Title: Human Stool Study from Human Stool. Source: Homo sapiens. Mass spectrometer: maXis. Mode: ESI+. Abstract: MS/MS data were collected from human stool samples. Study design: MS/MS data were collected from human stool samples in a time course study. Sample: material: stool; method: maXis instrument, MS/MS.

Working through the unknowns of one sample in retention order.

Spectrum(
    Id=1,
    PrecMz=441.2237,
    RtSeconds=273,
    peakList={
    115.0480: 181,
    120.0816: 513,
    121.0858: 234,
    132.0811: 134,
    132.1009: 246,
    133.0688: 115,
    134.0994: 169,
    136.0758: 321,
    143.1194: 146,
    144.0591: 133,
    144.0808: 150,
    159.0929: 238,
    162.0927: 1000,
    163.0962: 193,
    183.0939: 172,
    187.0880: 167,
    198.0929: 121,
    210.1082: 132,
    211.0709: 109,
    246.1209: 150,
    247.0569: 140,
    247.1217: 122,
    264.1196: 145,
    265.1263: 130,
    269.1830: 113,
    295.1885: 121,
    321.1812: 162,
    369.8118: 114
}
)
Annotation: By mass alone: 144.0808 C10H10N+, 143.1194 C7H15N2O+, 132.0811 C9H10N+, 120.0816 C8H10N+. Possible markers: 120.0816 (phenylalanine immonium). No formula scored well. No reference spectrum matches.

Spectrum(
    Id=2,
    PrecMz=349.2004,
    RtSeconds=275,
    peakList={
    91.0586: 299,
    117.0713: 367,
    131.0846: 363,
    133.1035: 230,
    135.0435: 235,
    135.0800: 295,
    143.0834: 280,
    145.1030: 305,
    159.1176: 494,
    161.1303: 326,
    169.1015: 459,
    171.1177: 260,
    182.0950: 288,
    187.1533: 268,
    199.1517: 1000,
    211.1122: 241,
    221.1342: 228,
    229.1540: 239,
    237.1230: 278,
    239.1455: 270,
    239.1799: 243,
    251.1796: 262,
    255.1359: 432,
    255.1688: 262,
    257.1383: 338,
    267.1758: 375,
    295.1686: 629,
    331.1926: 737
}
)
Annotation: Likely formula C20H28O5 ([M+H]+, ion C20H29O5+).

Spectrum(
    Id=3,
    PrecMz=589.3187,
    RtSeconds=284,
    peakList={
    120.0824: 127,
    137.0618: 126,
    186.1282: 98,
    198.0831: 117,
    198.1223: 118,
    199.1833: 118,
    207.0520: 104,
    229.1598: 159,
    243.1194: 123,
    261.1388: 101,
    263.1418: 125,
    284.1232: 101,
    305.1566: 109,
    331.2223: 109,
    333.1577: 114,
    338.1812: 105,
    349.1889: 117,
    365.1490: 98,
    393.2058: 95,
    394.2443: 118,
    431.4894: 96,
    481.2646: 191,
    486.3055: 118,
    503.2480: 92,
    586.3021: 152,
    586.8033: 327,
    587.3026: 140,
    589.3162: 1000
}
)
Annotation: By mass alone: 120.0824 C8H10N+. Possible markers: 120.0824 (phenylalanine immonium). No formula scored well. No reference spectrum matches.
